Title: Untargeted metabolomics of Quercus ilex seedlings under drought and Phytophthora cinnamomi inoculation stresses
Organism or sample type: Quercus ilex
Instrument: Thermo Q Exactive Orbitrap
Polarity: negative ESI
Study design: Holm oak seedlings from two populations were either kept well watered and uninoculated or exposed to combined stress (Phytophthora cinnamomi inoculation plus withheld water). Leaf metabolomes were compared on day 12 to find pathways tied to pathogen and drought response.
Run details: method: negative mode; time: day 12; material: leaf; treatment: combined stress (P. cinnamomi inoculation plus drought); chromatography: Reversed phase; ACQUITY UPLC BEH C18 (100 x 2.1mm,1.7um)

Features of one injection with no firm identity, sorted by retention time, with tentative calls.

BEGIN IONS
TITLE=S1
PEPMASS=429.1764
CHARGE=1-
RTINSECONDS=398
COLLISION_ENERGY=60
57.0345 165 C3H5O-
59.0139 999 C2H3O2-
68.9956 61
71.0137 145 C3H3O2-
73.0295 363 C3H5O2-
78.9591 653
83.0140 319 C4H3O2-
85.0298 59 C4H5O2-
87.0086 72 C3H3O3-
96.9697 434
101.0246 106 C4H5O3-
113.0247 132 C5H5O3-
163.1131 64 C11H15O-
205.1241 88 C13H17O2-
207.1024 226 C12H15O3-
223.1347 546 C13H19O3-
267.1246 109 C14H19O5- loss of C6H10O5
335.7585 59
END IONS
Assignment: Likely formula C20H30O10 ([M-H]-, ion C20H29O10-).

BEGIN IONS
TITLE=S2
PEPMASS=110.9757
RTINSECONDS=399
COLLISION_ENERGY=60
78.9591 87
79.9575 566
80.9652 48 HO3S- loss of CH2O
95.9524 122
110.9758 999 CH3O4S- (precursor)
END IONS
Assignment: [M-H]- of CH4O4S, probably Methyl bisulfate, COS(=O)(=O)O.
Candidates for CH4O4S [M-H]-, with the chance of each: Methyl bisulfate, COS(=O)(=O)O: 0.81 | other: 0.19

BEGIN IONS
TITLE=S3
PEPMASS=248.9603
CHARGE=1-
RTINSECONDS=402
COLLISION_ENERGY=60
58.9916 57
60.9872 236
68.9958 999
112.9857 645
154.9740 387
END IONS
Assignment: Likely inorganic or metal-containing ion.

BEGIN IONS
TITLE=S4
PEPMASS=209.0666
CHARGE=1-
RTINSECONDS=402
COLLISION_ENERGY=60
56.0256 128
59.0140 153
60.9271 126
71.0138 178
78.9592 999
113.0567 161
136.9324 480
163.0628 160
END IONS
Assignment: Ion formula probably C7H13O7-. Some main peaks are unassigned, so the spectrum may be mixed.

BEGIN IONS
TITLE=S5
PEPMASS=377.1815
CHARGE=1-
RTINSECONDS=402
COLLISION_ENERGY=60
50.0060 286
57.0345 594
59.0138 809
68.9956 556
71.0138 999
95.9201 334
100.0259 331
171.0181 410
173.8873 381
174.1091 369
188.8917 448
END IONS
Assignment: Ion formula probably C17H29O9-.

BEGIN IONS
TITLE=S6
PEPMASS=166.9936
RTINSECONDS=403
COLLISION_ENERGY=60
58.9915 119
68.9958 999 CF3- loss of C2HF3O
73.0072 180
108.0217 35
112.9857 328
END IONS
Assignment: [M-H]- of C3H2F6O, probably Hexafluoro-2-propanol, OC(C(F)(F)F)C(F)(F)F.
Candidates for C3H2F6O [M-H]-, with the chance of each: Hexafluoro-2-propanol, OC(C(F)(F)F)C(F)(F)F: 0.72 | other: 0.28

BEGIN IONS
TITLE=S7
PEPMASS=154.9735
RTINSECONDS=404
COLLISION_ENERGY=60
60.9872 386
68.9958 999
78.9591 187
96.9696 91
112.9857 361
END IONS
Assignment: Likely inorganic or metal-containing ion.

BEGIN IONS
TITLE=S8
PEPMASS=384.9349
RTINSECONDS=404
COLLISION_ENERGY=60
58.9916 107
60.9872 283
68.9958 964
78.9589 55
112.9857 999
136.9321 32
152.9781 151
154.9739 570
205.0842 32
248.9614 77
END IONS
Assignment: Likely inorganic or metal-containing ion.
